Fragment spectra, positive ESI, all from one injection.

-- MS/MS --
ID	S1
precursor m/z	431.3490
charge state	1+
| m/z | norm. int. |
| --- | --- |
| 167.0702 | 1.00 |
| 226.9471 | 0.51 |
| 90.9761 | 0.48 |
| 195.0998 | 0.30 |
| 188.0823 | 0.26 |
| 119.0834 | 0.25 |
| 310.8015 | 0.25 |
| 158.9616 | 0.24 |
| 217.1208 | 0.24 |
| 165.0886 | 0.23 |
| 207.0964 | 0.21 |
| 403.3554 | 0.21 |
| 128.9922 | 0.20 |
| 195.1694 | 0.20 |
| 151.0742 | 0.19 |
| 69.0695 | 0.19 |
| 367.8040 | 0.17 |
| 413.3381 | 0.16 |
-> Neutral losses: H2O to 413.3381, CO to 403.3554. Small ions: 69.0695 C5H9+.

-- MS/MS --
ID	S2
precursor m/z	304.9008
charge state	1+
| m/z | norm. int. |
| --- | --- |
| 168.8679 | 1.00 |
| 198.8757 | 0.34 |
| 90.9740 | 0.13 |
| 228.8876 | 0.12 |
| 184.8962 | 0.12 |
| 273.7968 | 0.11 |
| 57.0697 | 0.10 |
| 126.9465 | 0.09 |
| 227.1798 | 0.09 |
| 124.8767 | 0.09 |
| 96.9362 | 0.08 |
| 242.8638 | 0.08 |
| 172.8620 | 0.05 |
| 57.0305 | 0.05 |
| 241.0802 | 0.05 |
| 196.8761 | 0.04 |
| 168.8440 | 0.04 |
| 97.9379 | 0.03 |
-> Reads as inorganic or metal-containing ion.

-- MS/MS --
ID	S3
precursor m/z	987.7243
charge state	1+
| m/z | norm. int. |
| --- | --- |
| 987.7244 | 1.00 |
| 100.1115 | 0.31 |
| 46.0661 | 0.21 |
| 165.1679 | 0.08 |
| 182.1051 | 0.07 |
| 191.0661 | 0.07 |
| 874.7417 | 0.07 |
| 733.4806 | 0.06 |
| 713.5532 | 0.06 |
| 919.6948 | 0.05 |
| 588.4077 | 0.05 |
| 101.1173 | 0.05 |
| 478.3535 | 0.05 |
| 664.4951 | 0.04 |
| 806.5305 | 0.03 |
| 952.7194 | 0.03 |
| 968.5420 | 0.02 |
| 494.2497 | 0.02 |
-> Small ions: 100.1115 C6H14N+, 46.0661 C2H8N+.

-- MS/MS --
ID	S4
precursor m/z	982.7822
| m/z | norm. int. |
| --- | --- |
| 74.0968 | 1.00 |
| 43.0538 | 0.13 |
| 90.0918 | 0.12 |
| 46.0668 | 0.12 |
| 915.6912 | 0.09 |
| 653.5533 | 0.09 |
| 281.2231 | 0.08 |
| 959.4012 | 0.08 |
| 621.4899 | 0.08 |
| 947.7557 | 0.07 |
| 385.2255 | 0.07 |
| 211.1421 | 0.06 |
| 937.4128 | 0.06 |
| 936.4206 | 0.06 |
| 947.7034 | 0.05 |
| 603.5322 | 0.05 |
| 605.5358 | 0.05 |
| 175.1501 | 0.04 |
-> Small ions: 90.0918 C4H12NO+, 74.0968 C4H12N+, 43.0538 C3H7+.

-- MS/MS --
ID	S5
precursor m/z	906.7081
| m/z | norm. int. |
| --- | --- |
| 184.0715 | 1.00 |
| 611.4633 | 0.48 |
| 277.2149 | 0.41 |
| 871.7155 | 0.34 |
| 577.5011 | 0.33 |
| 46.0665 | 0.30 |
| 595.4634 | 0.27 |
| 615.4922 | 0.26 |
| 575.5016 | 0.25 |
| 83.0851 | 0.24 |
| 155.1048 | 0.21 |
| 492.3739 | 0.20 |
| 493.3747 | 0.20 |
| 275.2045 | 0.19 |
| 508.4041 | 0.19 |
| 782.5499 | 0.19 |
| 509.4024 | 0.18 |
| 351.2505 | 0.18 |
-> Small ions: 83.0851 C6H11+.

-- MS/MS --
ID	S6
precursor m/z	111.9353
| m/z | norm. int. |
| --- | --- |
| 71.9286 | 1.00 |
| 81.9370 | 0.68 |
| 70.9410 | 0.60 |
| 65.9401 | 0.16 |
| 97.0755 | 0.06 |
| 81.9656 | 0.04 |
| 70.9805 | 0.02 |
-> Reads as inorganic or metal-containing ion.

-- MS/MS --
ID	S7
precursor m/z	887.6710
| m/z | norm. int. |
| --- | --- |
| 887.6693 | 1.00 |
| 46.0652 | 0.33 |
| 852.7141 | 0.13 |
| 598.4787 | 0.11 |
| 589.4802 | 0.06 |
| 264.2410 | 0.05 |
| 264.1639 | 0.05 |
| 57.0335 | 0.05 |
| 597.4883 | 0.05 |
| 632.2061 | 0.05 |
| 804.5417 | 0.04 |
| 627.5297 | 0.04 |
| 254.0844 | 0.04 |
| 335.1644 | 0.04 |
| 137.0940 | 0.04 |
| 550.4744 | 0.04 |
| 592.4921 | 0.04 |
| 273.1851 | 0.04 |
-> Small ions: 57.0335 C3H5O+, 46.0652 C2H8N+.

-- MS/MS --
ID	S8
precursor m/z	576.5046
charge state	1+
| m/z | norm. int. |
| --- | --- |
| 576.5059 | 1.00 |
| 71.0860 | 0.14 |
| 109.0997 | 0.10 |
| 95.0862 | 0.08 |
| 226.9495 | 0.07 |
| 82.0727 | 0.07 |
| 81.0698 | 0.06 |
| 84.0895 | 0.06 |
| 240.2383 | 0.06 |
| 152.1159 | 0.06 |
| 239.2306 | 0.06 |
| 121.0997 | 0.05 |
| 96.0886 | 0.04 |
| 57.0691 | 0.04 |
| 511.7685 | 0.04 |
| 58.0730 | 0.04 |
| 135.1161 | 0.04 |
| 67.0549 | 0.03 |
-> Small ions: 95.0862 C7H11+, 81.0698 C6H9+, 71.0860 C5H11+, 67.0549 C5H7+, 57.0691 C4H9+.

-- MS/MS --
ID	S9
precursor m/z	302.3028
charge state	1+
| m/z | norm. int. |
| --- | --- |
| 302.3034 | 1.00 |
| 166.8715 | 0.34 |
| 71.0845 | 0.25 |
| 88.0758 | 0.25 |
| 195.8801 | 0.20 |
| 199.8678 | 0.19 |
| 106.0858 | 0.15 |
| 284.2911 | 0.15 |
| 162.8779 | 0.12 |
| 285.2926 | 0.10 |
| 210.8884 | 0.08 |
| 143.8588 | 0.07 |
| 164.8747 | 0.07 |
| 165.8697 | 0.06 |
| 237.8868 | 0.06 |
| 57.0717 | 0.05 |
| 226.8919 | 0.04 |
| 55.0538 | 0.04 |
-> Neutral losses: H2O to 284.2911. Small ions: 106.0858 C4H12NO2+, 88.0758 C4H10NO+, 71.0845 C5H11+, 55.0538 C4H7+.

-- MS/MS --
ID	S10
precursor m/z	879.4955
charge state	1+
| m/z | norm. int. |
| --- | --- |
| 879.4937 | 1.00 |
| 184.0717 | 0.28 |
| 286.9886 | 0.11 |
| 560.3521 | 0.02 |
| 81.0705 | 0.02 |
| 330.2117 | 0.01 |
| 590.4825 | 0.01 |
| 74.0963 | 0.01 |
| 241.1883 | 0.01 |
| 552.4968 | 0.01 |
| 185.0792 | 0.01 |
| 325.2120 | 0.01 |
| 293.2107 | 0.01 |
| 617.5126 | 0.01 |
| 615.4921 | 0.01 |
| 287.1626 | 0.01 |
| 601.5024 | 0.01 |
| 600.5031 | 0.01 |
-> Small ions: 81.0705 C6H9+, 74.0963 C4H12N+.

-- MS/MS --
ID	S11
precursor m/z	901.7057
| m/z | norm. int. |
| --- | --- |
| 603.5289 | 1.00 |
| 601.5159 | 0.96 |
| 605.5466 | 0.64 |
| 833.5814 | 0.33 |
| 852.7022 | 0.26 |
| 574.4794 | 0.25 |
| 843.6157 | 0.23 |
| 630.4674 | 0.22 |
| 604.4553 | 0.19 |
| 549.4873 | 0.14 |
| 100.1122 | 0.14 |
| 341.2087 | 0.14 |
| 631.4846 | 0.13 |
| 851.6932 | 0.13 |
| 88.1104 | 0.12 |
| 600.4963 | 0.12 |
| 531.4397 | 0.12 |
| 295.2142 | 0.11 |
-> Small ions: 100.1122 C6H14N+.

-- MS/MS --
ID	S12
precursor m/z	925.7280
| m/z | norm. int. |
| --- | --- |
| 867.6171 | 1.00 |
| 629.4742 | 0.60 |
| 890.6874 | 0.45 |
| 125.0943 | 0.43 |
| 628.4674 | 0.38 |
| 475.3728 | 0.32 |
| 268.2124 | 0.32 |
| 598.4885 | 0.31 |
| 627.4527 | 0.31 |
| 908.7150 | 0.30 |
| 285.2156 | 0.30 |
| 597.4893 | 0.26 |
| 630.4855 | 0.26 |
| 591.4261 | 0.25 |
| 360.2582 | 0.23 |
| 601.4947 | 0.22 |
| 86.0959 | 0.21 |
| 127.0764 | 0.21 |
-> Neutral losses: H2O + NH3 to 890.6874. Small ions: 127.0764 C7H11O2+, 86.0959 C5H12N+. Commonly read as 86.0959 (leucine or isoleucine immonium), though other structures fit.

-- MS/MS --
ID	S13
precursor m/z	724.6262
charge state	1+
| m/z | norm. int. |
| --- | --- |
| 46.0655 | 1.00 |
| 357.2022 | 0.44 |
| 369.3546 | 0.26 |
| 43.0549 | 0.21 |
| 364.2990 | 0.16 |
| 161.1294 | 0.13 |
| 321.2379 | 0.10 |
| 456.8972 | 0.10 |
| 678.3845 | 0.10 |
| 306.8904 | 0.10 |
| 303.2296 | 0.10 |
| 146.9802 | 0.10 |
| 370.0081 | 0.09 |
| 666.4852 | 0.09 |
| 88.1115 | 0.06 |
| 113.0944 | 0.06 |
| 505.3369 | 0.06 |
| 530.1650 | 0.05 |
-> Small ions: 88.1115 C5H14N+, 46.0655 C2H8N+, 43.0549 C3H7+.

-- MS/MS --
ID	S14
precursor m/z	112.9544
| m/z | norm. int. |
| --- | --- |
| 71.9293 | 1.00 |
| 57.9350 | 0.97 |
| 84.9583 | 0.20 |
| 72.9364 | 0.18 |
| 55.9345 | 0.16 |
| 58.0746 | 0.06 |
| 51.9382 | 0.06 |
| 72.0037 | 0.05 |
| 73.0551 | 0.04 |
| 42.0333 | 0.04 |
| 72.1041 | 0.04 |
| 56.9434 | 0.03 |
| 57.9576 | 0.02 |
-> Reads as inorganic or metal-containing ion.

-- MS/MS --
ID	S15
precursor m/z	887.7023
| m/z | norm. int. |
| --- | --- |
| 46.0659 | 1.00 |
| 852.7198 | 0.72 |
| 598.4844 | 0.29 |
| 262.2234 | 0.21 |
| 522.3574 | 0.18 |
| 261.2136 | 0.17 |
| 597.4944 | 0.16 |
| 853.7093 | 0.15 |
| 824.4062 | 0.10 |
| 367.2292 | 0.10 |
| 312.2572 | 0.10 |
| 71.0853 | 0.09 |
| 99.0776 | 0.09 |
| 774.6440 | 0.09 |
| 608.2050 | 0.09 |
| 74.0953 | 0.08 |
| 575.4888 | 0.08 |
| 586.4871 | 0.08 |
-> Neutral losses: H2S to 853.7093. Small ions: 74.0953 C4H12N+, 71.0853 C5H11+, 46.0659 C2H8N+.

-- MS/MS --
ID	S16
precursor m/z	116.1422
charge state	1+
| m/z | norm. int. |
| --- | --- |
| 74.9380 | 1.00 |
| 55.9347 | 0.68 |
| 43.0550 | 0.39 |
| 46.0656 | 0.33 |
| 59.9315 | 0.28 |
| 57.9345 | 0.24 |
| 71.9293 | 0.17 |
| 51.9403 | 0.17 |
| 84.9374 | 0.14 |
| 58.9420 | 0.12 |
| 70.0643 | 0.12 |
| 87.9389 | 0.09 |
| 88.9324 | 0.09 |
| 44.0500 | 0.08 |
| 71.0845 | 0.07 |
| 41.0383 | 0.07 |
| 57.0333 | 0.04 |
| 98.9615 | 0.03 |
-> Small ions: 71.0845 C5H11+, 46.0656 C2H8N+, 44.0500 C2H6N+.

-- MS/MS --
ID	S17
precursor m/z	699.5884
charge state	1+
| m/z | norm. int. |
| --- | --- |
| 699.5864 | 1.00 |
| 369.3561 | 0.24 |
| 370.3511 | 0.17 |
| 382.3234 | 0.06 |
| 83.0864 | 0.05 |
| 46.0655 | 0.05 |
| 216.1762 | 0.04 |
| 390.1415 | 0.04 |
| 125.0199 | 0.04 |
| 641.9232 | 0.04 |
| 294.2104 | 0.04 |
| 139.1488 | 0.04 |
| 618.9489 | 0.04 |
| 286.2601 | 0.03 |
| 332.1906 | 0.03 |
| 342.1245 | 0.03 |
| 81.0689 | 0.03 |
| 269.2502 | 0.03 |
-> Small ions: 139.1488 C10H19+, 83.0864 C6H11+, 46.0655 C2H8N+.

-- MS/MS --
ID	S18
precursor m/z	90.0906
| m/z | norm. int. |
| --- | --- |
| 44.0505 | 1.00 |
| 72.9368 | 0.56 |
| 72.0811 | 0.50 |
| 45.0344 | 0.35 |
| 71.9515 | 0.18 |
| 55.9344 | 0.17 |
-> Best ion formula, uncertain: C4H12NO+. This spectrum alone may not be enough to confirm it.
Structure candidates for C4H11NO [M+H]+, most likely first: Dimethylethanolamine, CN(C)CCO, p=0.31 | 2-(ethylamino)ethanol, CCNCCO, p=0.18 | something else, p=0.51

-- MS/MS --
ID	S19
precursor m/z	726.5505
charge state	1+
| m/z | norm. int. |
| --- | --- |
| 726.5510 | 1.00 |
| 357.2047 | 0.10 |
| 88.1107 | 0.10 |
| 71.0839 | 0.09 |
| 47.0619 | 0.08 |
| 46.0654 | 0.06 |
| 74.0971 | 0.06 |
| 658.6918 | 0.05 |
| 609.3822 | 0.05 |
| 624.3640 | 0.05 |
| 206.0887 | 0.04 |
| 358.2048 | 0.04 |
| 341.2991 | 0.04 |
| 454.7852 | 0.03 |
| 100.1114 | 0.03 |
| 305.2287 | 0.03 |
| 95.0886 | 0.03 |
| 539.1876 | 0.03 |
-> Small ions: 100.1114 C6H14N+, 88.1107 C5H14N+, 74.0971 C4H12N+, 46.0654 C2H8N+.

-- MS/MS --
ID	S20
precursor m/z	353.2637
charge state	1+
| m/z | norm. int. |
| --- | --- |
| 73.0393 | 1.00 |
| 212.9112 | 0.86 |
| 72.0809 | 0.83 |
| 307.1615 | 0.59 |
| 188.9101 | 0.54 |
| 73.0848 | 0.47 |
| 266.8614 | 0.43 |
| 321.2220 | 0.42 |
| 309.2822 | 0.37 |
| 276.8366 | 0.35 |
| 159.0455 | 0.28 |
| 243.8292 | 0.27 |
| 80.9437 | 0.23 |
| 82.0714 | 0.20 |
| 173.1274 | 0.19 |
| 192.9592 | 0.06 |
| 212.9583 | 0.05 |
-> Small ions: 73.0393 C2H5N2O+, 72.0809 C4H10N+.

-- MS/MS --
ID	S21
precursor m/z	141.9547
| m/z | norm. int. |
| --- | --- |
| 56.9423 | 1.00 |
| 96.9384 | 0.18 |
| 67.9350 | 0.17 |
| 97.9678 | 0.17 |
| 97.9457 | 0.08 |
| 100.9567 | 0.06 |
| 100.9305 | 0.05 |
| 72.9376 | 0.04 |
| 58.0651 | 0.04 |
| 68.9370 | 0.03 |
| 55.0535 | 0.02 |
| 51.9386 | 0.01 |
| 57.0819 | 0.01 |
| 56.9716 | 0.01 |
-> Reads as inorganic or metal-containing ion.

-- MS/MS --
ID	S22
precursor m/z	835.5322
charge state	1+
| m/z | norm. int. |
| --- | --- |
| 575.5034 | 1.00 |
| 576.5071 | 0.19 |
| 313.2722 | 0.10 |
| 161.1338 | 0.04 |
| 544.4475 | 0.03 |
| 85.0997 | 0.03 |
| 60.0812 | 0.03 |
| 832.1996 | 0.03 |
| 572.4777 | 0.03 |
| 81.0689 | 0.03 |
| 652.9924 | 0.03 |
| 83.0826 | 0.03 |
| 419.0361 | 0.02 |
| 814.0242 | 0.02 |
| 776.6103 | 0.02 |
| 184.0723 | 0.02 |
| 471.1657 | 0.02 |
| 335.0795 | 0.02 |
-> C43H80O13P+; most likely C43H79O13P as [M+H]+. No structure assigned. Likely class: Glycerophospholipids.

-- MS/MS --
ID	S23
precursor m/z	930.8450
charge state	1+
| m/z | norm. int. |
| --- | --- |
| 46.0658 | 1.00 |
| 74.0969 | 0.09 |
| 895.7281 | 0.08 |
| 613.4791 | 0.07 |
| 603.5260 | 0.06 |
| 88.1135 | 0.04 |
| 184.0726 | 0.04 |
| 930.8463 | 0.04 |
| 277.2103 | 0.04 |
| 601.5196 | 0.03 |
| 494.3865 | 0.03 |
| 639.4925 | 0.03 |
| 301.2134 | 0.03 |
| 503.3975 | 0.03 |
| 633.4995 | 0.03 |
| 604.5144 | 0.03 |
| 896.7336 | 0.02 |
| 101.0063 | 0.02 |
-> Best ion formula, uncertain: C59H112NO6+.

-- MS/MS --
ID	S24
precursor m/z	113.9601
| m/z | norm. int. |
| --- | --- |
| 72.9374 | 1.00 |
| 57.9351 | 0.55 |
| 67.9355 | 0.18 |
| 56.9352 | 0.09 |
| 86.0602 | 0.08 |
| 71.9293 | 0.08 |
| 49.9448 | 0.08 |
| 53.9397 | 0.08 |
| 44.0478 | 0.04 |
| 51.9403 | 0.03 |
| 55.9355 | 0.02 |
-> Reads as inorganic or metal-containing ion.

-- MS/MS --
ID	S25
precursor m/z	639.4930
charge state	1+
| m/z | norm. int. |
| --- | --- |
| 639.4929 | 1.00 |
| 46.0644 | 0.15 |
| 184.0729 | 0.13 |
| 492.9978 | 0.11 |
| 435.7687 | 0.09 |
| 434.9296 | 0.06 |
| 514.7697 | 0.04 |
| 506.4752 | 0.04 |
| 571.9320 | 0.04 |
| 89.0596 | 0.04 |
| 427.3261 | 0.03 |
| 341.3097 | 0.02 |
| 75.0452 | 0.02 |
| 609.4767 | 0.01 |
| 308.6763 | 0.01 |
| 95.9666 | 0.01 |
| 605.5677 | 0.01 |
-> Small ions: 89.0596 C4H9O2+, 46.0644 C2H8N+. Commonly read as 89.0596 (polyethylene glycol unit), though other structures fit.

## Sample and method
Sample origin: Homo sapiens
Acquired on: 6545 Q-TOF LC/MS
Title: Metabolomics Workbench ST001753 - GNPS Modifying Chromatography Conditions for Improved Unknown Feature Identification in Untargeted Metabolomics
